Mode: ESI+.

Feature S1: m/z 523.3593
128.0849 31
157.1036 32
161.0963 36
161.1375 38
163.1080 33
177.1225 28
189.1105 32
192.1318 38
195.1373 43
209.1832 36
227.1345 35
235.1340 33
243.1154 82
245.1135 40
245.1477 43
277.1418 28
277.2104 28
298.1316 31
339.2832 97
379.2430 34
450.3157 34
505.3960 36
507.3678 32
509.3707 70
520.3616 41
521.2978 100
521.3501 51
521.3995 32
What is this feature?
Ion formula C28H52NaO7+; adduct and structure open. This ion alone may not settle the call. Eluted at 7.8 min.

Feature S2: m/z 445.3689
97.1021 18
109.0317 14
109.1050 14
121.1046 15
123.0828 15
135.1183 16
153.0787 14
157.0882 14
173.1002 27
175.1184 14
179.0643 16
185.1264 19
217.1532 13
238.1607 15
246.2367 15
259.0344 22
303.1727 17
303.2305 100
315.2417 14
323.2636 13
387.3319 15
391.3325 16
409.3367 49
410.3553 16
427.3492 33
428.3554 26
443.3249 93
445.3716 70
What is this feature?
Best ion formula, uncertain: C29H49O3+. This scan alone may not settle the call. Some main peaks are unassigned, so the spectrum may be mixed. Eluted at 7.8 min.

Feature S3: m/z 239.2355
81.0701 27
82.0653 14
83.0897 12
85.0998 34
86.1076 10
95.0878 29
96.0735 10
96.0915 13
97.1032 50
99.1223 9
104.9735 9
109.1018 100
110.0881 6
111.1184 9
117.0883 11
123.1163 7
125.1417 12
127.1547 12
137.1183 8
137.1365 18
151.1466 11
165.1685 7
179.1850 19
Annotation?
C16H31O+; most likely C16H32O2 as [M+H-H2O]+. No structure assigned. Class: Fatty Acyls. This scan alone may not settle the call. Eluted at 7.6 min.
Peak formulas, by exact mass: m/z 81.0701 C6H9+ loss of C10H22O | m/z 85.0998 C6H13+ loss of C10H18O | m/z 109.1018 C8H13+ loss of C8H18O | m/z 111.1184 C8H15+ loss of C8H16O | m/z 123.1163 C9H15+ loss of C7H16O | m/z 151.1466 C11H19+ loss of C5H12O
Chance of each structure for C16H32O2 [M+H-H2O]+: Palmitic acid, CCCCCCCCCCCCCCCC(=O)O, p=0.42 | 2,3-dimethyltetradecanoic acid, CCCCCCCCCCCC(C)C(C)C(=O)O, p=0.03 | none of these, p=0.55

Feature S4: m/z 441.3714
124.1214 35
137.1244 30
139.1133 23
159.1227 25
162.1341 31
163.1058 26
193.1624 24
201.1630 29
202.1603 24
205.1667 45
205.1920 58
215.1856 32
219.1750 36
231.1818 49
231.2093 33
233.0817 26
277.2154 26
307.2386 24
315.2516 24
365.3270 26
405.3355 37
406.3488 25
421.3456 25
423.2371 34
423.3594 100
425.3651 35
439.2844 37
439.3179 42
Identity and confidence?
Precursor loses H2O to 423.3594. Fragments with one fitting formula: 163.1058 C6H15N2O3+, 139.1133 C9H15O+. Tentative formulas, best first: C25H49N2O4+ 0.16. Eluted at 7.5 min.

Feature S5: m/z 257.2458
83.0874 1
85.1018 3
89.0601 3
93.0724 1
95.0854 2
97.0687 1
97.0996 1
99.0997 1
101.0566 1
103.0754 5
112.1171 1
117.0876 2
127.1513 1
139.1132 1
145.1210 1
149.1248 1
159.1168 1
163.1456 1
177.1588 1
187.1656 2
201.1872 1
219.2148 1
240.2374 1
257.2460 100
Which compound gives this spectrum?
Ion formula C16H33O2+; adduct and structure open. Class: Fatty Acyls. This scan alone may not settle the call. Eluted at 7.6 min.
Peak formulas, by exact mass: m/z 83.0874 C6H11+ loss of C10H22O2 | m/z 85.1018 C6H13+ loss of C10H20O2 | m/z 95.0854 C7H11+ loss of C9H22O2 | m/z 97.0996 C7H13+ loss of C9H20O2 | m/z 103.0754 C5H11O2+ loss of C11H22 | m/z 139.1132 C9H15O+ loss of C7H18O | m/z 145.1210 C8H17O2+ loss of C8H16 | m/z 257.2460 C16H33O2+ precursor
Chance of each structure for C16H32O2 [M+H]+: Methyl pentadecanoate, CCCCCCCCCCCCCCC(=O)OC, p=0.22 | Ethyl myristate, CCCCCCCCCCCCCC(=O)OCC, p=0.03 | Palmitic acid, CCCCCCCCCCCCCCCC(=O)O, p=0.03 | none of these, p=0.72

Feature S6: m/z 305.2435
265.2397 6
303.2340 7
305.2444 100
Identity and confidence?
Ion formula C18H34NaO2+; adduct and structure open. This ion alone may not settle the call. Eluted at 7.8 min.

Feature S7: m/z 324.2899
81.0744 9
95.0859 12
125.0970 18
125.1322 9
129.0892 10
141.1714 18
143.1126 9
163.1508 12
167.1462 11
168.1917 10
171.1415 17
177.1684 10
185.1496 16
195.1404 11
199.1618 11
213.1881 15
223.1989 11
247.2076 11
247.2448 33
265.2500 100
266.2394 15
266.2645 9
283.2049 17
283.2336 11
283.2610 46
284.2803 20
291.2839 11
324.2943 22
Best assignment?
Best ion formula, uncertain: C20H38NO2+. Eluted at 7.8 min.
Peak formulas, by exact mass: m/z 95.0859 C7H11+ | m/z 125.0970 C8H13O+ loss of C12H25NO | m/z 125.1322 C9H17+ loss of C11H21NO2 | m/z 129.0892 C7H13O2+ loss of C13H25N | m/z 247.2076 C17H27O+ loss of C3H11NO | m/z 247.2448 C18H31+ loss of C2H7NO2 | m/z 265.2500 C18H33O+ loss of C2H5NO | m/z 283.2610 C18H35O2+ loss of C2H3N

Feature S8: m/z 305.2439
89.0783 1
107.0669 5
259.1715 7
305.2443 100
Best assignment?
Ion formula C18H34NaO2+; adduct and structure open. This ion alone may not settle the call. Eluted at 7.7 min.

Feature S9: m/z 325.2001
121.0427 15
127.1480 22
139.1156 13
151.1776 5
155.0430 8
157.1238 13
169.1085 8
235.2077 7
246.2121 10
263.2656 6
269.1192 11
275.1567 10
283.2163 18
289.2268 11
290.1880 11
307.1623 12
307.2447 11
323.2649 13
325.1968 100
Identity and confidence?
Precursor loses HCl to 289.2268. Fragments with one fitting formula: 157.1238 C9H17O2+, 127.1480 C9H19+. Eluted at 7.5 min.

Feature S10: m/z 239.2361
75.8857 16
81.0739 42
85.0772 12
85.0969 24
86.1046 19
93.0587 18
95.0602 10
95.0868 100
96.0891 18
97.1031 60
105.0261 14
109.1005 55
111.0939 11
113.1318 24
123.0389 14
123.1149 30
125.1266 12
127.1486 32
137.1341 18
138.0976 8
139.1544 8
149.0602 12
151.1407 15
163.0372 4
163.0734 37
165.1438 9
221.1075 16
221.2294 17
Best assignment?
C16H31O+; most likely C16H30O as [M+H]+. No structure assigned. Some main peaks are unassigned, so the spectrum may be mixed. Eluted at 7.6 min.

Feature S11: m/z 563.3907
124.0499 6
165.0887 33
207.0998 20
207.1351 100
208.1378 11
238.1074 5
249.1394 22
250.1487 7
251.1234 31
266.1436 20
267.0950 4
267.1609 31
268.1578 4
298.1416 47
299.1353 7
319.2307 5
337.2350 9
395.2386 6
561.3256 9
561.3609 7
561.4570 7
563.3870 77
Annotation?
Best ion formula, uncertain: C31H56NaO7+. Eluted at 7.6 min.
Peak formulas, by exact mass: m/z 165.0887 C8H14NaO2+ | m/z 207.1351 C11H20NaO2+ | m/z 251.1234 C12H20NaO4+ | m/z 267.1609 C15H23O4+ | m/z 563.3870 C31H56NaO7+ precursor

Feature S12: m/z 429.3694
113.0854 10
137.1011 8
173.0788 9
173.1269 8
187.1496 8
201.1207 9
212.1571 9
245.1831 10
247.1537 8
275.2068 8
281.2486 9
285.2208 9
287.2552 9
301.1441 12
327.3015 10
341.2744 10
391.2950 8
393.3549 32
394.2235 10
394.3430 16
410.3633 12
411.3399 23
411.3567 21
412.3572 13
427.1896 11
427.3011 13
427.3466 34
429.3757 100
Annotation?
Best ion formula, uncertain: C29H49O2+. This scan alone may not settle the call. Eluted at 7.6 min.

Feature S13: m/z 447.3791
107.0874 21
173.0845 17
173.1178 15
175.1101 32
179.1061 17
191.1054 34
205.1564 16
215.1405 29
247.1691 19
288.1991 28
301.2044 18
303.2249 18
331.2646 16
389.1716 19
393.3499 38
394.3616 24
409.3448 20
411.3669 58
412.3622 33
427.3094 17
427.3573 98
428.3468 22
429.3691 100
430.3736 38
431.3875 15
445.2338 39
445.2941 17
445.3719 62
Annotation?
Best ion formula, uncertain: C29H51O3+. This scan alone may not settle the call. Eluted at 7.5 min.

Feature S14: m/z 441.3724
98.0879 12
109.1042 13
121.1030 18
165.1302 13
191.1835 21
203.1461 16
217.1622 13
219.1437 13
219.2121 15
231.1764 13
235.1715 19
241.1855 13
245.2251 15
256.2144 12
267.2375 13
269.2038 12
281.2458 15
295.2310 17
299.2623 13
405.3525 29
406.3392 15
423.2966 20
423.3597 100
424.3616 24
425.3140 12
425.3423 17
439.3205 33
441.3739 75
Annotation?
Ion formula C30H49O2+; adduct and structure open. Eluted at 7.5 min.

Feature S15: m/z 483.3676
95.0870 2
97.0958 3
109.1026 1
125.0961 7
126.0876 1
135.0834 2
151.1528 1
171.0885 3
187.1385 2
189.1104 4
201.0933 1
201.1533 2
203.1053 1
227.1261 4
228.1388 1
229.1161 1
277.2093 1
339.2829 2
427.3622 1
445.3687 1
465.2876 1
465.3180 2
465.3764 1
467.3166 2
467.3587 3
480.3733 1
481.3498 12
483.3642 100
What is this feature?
Best ion formula, uncertain: C28H51O6+. This ion alone may not settle the call. Eluted at 7.8 min.

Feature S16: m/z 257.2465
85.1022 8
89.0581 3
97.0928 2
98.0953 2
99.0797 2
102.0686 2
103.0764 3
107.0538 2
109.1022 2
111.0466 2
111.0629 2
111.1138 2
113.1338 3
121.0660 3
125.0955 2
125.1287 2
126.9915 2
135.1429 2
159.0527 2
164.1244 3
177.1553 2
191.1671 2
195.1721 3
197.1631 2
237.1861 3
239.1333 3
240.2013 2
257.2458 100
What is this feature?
Best ion formula, uncertain: C16H33O2+. Eluted at 7.6 min.

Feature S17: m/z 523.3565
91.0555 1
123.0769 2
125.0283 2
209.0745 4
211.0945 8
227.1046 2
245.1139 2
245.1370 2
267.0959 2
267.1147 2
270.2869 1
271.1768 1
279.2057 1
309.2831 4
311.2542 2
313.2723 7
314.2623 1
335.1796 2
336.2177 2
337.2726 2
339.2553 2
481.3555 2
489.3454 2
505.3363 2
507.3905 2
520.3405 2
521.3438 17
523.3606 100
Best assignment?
Best ion formula, uncertain: C28H52NaO7+. This ion alone may not settle the call. Eluted at 7.7 min.

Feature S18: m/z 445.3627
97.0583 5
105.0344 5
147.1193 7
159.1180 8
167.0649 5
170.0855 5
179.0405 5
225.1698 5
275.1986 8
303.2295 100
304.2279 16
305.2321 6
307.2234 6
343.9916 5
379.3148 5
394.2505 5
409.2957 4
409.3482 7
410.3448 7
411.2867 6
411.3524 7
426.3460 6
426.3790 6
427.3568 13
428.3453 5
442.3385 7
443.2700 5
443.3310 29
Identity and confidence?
Best ion formula, uncertain: C29H49O3+. This scan alone may not settle the call. Eluted at 7.8 min.
Peak formulas, by exact mass: m/z 105.0344 C7H5O+ | m/z 159.1180 C12H15+ | m/z 275.1986 C18H27O2+ loss of C11H22O | m/z 303.2295 C20H31O2+ loss of C9H18O | m/z 307.2234 C19H31O3+ loss of C10H18 | m/z 409.3482 C29H45O+ loss of 2 H2O | m/z 427.3568 C29H47O2+ loss of H2O

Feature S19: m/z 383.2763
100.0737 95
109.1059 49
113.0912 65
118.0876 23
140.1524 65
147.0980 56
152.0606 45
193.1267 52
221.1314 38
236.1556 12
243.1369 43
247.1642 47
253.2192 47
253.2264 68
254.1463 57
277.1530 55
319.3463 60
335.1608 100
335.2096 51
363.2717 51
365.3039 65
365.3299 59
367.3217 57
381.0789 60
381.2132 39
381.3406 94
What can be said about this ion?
Precursor loses HF to 363.2717. Fragments with one fitting formula: 118.0876 C5H12NO2+. Eluted at 7.5 min.

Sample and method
Source given for the study: environmental samples
Mass spectrometer: maXis
Material: soil swab near human cadaver
Treatment: cadaver decomposition
Method: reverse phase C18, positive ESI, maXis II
Setting: temperate forest facility
Data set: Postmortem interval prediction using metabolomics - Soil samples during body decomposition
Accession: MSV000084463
